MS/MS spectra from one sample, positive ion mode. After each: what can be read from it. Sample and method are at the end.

Spectrum(Spectrum="F1", Pepmass=356.2795, ChargeState="1+", masses=np.array([227.128,121.065,57.070,165.091,89.060,133.086,228.131,139.076,93.070,122.068,166.094,147.081,209.117,58.074,95.049,183.102,113.133]), heights=np.array([100,66,51,49,34,18,17,7,6,6,6,4,3,2,2,2,2]), assignment=["C12H19O4+ (piece *c1ccc(OCCOCCOCCO)cc1)","C8H9O+","C4H9+ (piece *C(C)(C)C)","C10H13O2+","","","","C8H11O2+","C7H9+","","","","","","","",""])
-> [M+NH4]+ of C20H34O4, probably CC(C)(C)CC(C)(C)c1ccc(OCCOCCOCCO)cc1. Class: Benzene and substituted derivatives. Confidence 0.72. Elutes at 319 s.
Candidates for C20H34O4 [M+NH4]+, with the chance of each: CC(C)(C)CC(C)(C)c1ccc(OCCOCCOCCO)cc1 (0.72) | none of these (0.28)

Spectrum(Spectrum="F2", Pepmass=295.2260, ChargeState="1+", masses=np.array([179.143,277.215,93.070,71.086,81.070,99.080,135.117,151.112,107.086,121.101,95.086,67.055,79.054,69.070,161.132,109.101,133.101,105.070,91.054,119.086,278.219,149.133,95.049,147.117,83.086,180.147,81.034,113.096]), heights=np.array([100,80,65,62,57,55,52,51,46,46,43,40,37,29,28,25,25,23,23,22,21,21,19,19,19,18,17,14]), assignment=["C12H19O+","C18H29O2+","C7H9+","C5H11+","C6H9+","C6H11O+","C10H15+","C10H15O+","C8H11+","C9H13+","C7H11+","C5H7+","C6H7+","C5H9+","C12H17+","C8H13+","C10H13+","C8H9+","C7H7+","C9H11+","","C11H17+","C6H7O+","C11H15+","C6H11+","","C5H5O+","C7H13O+"])
-> A weak lead: FA 18:3;O, C18H30O3, [M+H]+. Confidence 0.55. Elutes at 320 s.

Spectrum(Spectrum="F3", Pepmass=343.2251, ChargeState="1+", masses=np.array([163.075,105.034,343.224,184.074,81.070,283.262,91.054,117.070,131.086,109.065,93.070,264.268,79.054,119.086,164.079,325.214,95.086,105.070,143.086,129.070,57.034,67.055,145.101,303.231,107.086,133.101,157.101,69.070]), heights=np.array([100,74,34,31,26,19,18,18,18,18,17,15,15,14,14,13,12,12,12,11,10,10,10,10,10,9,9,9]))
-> Losses from the precursor: H2O to 325.214. Low-mass fragments fit 157.101 C12H13+, 145.101 C11H13+, 143.086 C11H11+, 133.101 C10H13+, 131.086 C10H11+, 129.070 C10H9+, 119.086 C9H11+, 117.070 C9H9+, 107.086 C8H11+, 105.070 C8H9+, 95.086 C7H11+, 93.070 C7H9+, 91.054 C7H7+, 81.070 C6H9+, 79.054 C6H7+, 69.070 C5H9+, 67.055 C5H7+, 57.034 C3H5O+. Often a marker: 91.054 (benzyl or tropylium); isomers are possible. Formula: undetermined. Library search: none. Elutes at 320 s.

Spectrum(Spectrum="F4", Pepmass=574.3126, ChargeState="1+", masses=np.array([88.039,106.050,389.305,98.984,313.273,155.010,81.070,95.086,67.055,93.070,173.021,91.054,119.086,105.070,121.101,390.308,107.086,314.276,79.054,60.045,133.101,131.086,109.101,315.268,69.070,145.101,135.117,57.070]), heights=np.array([100,62,54,47,38,35,34,28,26,26,23,20,20,19,18,17,17,17,16,15,14,14,14,13,12,12,10,10]), assignment=["C3H6NO2+","C3H8NO3+","C25H41O3+","H4O4P+","C19H37O3+","C3H8O5P+","C6H9+","C7H11+","C5H7+","C7H9+","C3H10O6P+","C7H7+","C9H11+","C8H9+","C9H13+","","C8H11+","","C6H7+","C2H6NO+","C10H13+","C10H11+","C8H13+","C22H35O+","C5H9+","C11H13+","C10H15+","C4H9+"])
-> A weak lead: LPS 22:4, C28H48NO9P, [M+H]+. Confidence 0.67. Elutes at 320 s.

Spectrum(Spectrum="F5", Pepmass=557.2866, ChargeState="1+", masses=np.array([98.984,155.010,385.274,91.054,93.070,67.055,81.070,79.054,131.086,105.070,119.086,95.086,173.021,107.086,145.101,133.101,117.070,171.117,121.101,157.101,129.070,143.086,159.117,386.277,185.133,311.236,169.101,173.133]), heights=np.array([100,89,52,50,46,43,42,41,37,35,35,33,27,25,25,24,23,21,19,19,19,17,17,16,15,14,14,13]), assignment=["H4O4P+","C3H8O5P+","","C7H7+","C7H9+","C5H7+","C6H9+","C6H7+","C10H11+","C8H9+","C9H11+","C7H11+","C3H10O6P+","C8H11+","C11H13+","C10H13+","C9H9+","C13H15+","C9H13+","C12H13+","C10H9+","C11H11+","C12H15+","","C14H17+","","C13H13+","C13H17+"])
-> A weak lead: LPG 22:6, C28H45O9P, [M+H]+. Confidence 0.63. Elutes at 321 s.

Spectrum(Spectrum="F6", Pepmass=533.2873, ChargeState="1+", masses=np.array([361.274,155.010,98.984,81.070,119.086,95.086,93.070,91.054,269.226,67.055,133.101,105.070,203.180,287.236,79.054,121.101,129.055,131.086,173.021,107.086,362.277,104.107,69.070,147.117,171.117,145.101,109.101,117.070]), heights=np.array([100,91,90,62,61,57,57,53,53,52,48,46,38,37,37,36,36,35,35,34,32,26,26,26,25,24,23,22]), assignment=["C23H37O3+","C3H8O5P+","H4O4P+","C6H9+","C9H11+","C7H11+","C7H9+","C7H7+","C20H29+","C5H7+","C10H13+","C8H9+","C15H23+","C20H31O+","C6H7+","C9H13+","C6H9O3+","C10H11+","C3H10O6P+","C8H11+","","","C5H9+","C11H15+","C13H15+","C11H13+","C8H13+","C9H9+"])
-> A weak lead: LPG 20:4, C26H45O9P, [M+H]+. Confidence 0.62. Elutes at 321 s.

Spectrum(Spectrum="F7", Pepmass=341.2088, ChargeState="1+", masses=np.array([341.209,163.075,105.034,184.074,283.262,81.070,109.065,93.070,264.268,91.054,79.054,131.086,95.086,67.055,119.086,105.070,325.214,117.070,69.070,109.101,143.086,129.070,145.101,149.096,157.101,107.086,97.065,169.101]), heights=np.array([100,93,56,20,18,12,9,9,8,8,8,8,7,7,6,6,6,5,5,5,5,4,4,4,4,4,4,3]), assignment=["C20H30NaO3+ precursor","C10H11O2+","C7H5O+","","","C6H9+","C7H9O+","C7H9+","","C7H7+","C6H7+","C10H11+","C7H11+","C5H7+","C9H11+","C8H9+","","C9H9+","C5H9+","C8H13+","C11H11+","C10H9+","C11H13+","C10H13O+","C12H13+","C8H11+","",""])
-> Ion C20H30NaO3+, likely [M+Na]+ of C20H30O3; structure open. Confidence 0.84. Elutes at 321 s.

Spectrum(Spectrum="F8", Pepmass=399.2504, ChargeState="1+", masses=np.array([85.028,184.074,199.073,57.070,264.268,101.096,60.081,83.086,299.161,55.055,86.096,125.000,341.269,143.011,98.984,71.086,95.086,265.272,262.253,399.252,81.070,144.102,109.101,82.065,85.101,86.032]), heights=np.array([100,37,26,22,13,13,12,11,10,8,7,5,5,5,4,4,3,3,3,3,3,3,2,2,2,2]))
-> Low-mass fragments fit 86.096 C5H12N+, 85.028 C4H5O2+, 83.086 C6H11+, 60.081 C3H10N+, 57.070 C4H9+, 55.055 C4H7+. Often a marker: 85.028 (the acylcarnitine marker); isomers are possible. Formula: undetermined. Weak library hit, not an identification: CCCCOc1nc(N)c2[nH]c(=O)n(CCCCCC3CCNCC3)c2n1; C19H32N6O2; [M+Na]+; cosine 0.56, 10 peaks. Elutes at 321 s.

Spectrum(Spectrum="F9", Pepmass=515.2779, ChargeState="1+", masses=np.array([155.010,269.226,98.984,287.236,119.086,361.273,105.070,133.101,203.180,81.070,95.085,93.070,67.055,91.054,121.101,131.086,171.117,157.101,107.086,145.101,185.133,189.164,79.054,175.148,109.101,161.133,147.117,199.148]), heights=np.array([100,45,44,39,28,25,25,24,24,23,22,21,20,19,19,18,16,15,15,15,14,13,13,13,13,13,12,10]), assignment=["C3H8O5P+","C20H29+","H4O4P+","C20H31O+","C9H11+","C23H37O3+","C8H9+","C10H13+","C15H23+","C6H9+","C7H11+","C7H9+","C5H7+","C7H7+","C9H13+","C10H11+","C13H15+","C12H13+","C8H11+","C11H13+","C14H17+","C14H21+","C6H7+","C13H19+","C8H13+","C12H17+","C11H15+","C15H19+"])
-> Ion formula probably C26H44O8P+. Confidence 0.82. Elutes at 322 s.

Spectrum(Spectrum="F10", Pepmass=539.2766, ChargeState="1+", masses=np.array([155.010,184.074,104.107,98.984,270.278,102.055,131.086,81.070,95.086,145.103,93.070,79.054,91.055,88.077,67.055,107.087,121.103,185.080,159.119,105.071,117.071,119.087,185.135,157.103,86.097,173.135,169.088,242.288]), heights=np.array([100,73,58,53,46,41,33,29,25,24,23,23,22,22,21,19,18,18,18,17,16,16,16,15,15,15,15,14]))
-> Low-mass fragments fit 131.086 C10H11+, 107.087 C8H11+, 105.071 C8H9+, 104.107 C5H14NO+, 102.055 C4H8NO2+, 95.086 C7H11+, 93.070 C7H9+, 91.055 C7H7+, 88.077 C4H10NO+, 86.097 C5H12N+, 81.070 C6H9+, 79.054 C6H7+, 67.055 C5H7+. Often a marker: 104.107 (choline), 91.055 (benzyl or tropylium); isomers are possible. Formula: undetermined. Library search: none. Elutes at 322 s.

Spectrum(Spectrum="F11", Pepmass=313.1427, ChargeState="1+", masses=np.array([91.054,149.023,76.040,92.058,57.070,95.086,71.086,81.070,150.027,69.070,83.086,109.101,121.101,97.101,85.101,67.055,253.194,55.055,93.070,279.231,135.117]), heights=np.array([100,42,12,8,7,6,6,6,5,4,4,3,3,3,3,3,3,2,2,2,2]), assignment=["C7H7+","C8H5O3+","","","C4H9+","C7H11+","C5H11+","C6H9+","","C5H9+","C6H11+","","","","","","","","","",""])
-> Likely Benzyl butyl phthalate, CCCCOC(=O)c1ccccc1C(=O)OCc1ccccc1 or a close isomer (C19H20O4, [M+H]+). Class: Benzene and substituted derivatives. Confidence 0.89. Elutes at 323 s.
Candidates for C19H20O4 [M+H]+, with the chance of each: Benzyl butyl phthalate, CCCCOC(=O)c1ccccc1C(=O)OCc1ccccc1 (0.89) | none of these (0.11)

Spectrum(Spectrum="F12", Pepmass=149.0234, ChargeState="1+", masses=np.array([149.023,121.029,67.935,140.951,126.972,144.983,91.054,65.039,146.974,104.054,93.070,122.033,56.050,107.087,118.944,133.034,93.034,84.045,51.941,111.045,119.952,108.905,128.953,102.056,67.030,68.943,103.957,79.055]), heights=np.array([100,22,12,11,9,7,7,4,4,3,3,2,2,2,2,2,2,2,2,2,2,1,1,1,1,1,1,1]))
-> Composition C8H5O3+; not identified further. May be an in-source fragment. Elutes at 325 s.

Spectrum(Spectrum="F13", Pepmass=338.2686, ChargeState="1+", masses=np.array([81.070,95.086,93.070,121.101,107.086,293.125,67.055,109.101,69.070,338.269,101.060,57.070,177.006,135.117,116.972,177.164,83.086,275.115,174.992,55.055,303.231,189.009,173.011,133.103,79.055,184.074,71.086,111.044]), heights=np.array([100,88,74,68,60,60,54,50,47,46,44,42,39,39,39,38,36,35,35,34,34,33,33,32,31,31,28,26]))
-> Losses from the precursor: H2O + NH3 to 303.231. Low-mass fragments fit 135.117 C10H15+, 121.101 C9H13+, 109.101 C8H13+, 107.086 C8H11+, 95.086 C7H11+, 93.070 C7H9+, 83.086 C6H11+, 81.070 C6H9+, 79.055 C6H7+, 71.086 C5H11+, 69.070 C5H9+, 67.055 C5H7+, 57.070 C4H9+, 55.055 C4H7+. Candidate ion formulas, none certain: C20H36NO3+ 0.45. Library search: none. Elutes at 325 s.

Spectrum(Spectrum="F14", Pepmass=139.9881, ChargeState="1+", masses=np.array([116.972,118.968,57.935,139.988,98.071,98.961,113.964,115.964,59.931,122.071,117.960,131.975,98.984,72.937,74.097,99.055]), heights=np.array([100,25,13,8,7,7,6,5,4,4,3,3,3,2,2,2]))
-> Reads as inorganic or metal-containing ion. Confidence 0.80. Elutes at 326 s.

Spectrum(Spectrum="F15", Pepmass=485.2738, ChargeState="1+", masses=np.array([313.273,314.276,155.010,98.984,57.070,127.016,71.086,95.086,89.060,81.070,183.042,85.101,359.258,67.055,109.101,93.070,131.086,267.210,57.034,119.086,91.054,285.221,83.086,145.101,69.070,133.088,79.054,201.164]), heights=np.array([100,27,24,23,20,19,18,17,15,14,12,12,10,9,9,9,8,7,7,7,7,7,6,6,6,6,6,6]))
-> Low-mass fragments fit 145.101 C11H13+, 131.086 C10H11+, 119.086 C9H11+, 109.101 C8H13+, 95.086 C7H11+, 93.070 C7H9+, 91.054 C7H7+, 89.060 C4H9O2+, 85.101 C6H13+, 83.086 C6H11+, 81.070 C6H9+, 79.054 C6H7+, 71.086 C5H11+, 69.070 C5H9+, 67.055 C5H7+, 57.070 C4H9+, 57.034 C3H5O+. Often a marker: 89.060 (polyethylene glycol unit); isomers are possible. Candidate ion formulas, none certain: C23H42NaO9+ 0.11. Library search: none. Elutes at 326 s.

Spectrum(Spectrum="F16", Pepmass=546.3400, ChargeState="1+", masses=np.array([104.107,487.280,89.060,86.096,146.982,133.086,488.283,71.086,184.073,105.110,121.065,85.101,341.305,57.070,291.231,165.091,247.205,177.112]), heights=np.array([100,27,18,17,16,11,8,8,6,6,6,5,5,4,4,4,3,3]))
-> Low-mass fragments fit 104.107 C5H14NO+, 89.060 C4H9O2+, 86.096 C5H12N+, 85.101 C6H13+, 71.086 C5H11+. Often a marker: 104.107 (choline), 89.060 (polyethylene glycol unit); isomers are possible. Formula: undetermined. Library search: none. Elutes at 327 s.

Spectrum(Spectrum="F17", Pepmass=412.2524, ChargeState="1+", masses=np.array([126.022,287.236,271.153,121.065,71.086,285.242,412.252,89.060,269.226,95.085,121.101,165.091,57.070,81.070,203.179,85.101,183.042,130.050,133.101,119.086,93.070,105.070,189.164,286.245,67.055,245.226,107.085,133.086]), heights=np.array([100,38,36,24,23,22,21,20,19,18,17,17,17,17,16,15,15,14,13,13,12,11,11,10,10,10,9,9]), assignment=["C2H8NO3S+","C20H31O+","","C8H9O+","C5H11+","C17H33O3+","C22H38NO4S+ precursor","","C20H29+","C7H11+","C9H13+","C10H13O2+","C4H9+","C6H9+","C15H23+","C6H13+","","C5H8NO3+","C10H13+","C9H11+","C7H9+","C8H9+","C14H21+","","C5H7+","C18H29+","C8H11+",""])
-> A weak lead: FA 20:4 amide of taurine, C22H37NO4S, [M+H]+. Confidence 0.58. Elutes at 327 s.

Spectrum(Spectrum="F18", Pepmass=590.4256, ChargeState="1+", masses=np.array([89.060,133.086,71.086,291.231,121.065,85.101,247.205,165.091,177.112,87.044,57.070,147.080,573.400,184.073,149.096,447.347,292.235,447.259,209.118,335.259,574.404,131.071,163.112,93.071,135.082,90.064,134.091,107.071]), heights=np.array([100,67,33,27,24,20,19,19,16,15,15,10,7,7,6,6,6,6,5,4,4,4,4,4,4,3,3,3]), assignment=["","","C5H11+","C19H31O2+","C8H9O+","C6H13+","C17H27O+","C10H13O2+","","C4H7O2+","C4H9+","C10H11O+","C31H57O9+","","C10H13O+","C28H47O4+","","C22H39O9+","C12H17O3+","","","C6H11O3+","C11H15O+","","","","",""])
-> Tentatively CCCCCCCCCc1ccc(OCCOCCOCCOCCOCCOCCOCCOCCO)cc1 or a related isomer (C31H56O9, [M+NH4]+). Class: Phenol ethers. Confidence 0.53. Elutes at 327 s.
Candidates for C31H56O9 [M+NH4]+, with the chance of each: CCCCCCCCCc1ccc(OCCOCCOCCOCCOCCOCCOCCOCCO)cc1 (0.42) | CCCCCCC(C)(C)c1ccc(OCCOCCOCCOCCOCCOCCOCCOCCO)cc1 (0.07) | CCC(C)CCC(CC)c1ccc(OCCOCCOCCOCCOCCOCCOCCOCCO)cc1 (0.03) | none of these (0.48)

Spectrum(Spectrum="F19", Pepmass=458.3481, ChargeState="1+", masses=np.array([89.060,315.180,121.065,133.086,71.086,165.091,85.101,57.070,209.117,441.321,316.183,291.231,247.205,177.112,147.080,93.070,442.324,166.094,122.068,134.089,227.128,90.063,447.346,292.235,148.997,87.044,271.154,210.120]), heights=np.array([100,82,77,66,52,49,29,21,20,19,18,15,15,10,9,8,7,7,7,5,5,4,4,4,4,4,4,3]), assignment=["","C16H27O6+","C8H9O+","","C5H11+","C10H13O2+","C6H13+","C4H9+","C12H17O3+","C25H45O6+","","","C17H27O+","","C10H11O+","C7H9+","","","","","C12H19O4+","","","","","","",""])
-> Tentatively CCCCCCCCCc1ccc(OCCOCCOCCOCCOCCO)cc1 or a related isomer (C25H44O6, [M+NH4]+). Class: Benzene and substituted derivatives. Confidence 0.51. Elutes at 327 s.
Candidates for C25H44O6 [M+NH4]+, with the chance of each: CCCCCCC(C)(C)c1ccc(OCCOCCOCCOCCOCCO)cc1 (0.28) | CCCCCCCCCc1ccc(OCCOCCOCCOCCOCCO)cc1 (0.14) | none of these (0.58)

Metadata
Organism: Mus musculus
Instrument: Q-Exactive
Preparation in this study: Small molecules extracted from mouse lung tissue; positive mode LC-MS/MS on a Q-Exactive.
Time: 6 weeks
Method: positive mode LC-MS/MS, Q-Exactive
Setting: On counter
Treatment: air control
Genotype: LDLR knockout
Material: lung tissue
Medium: high-fat diet
Latitude and longitude as deposited: 32.84 N, 117.26 W
Title: Mouse Lung Tissue Extract
Keywords: Mouse, Lung
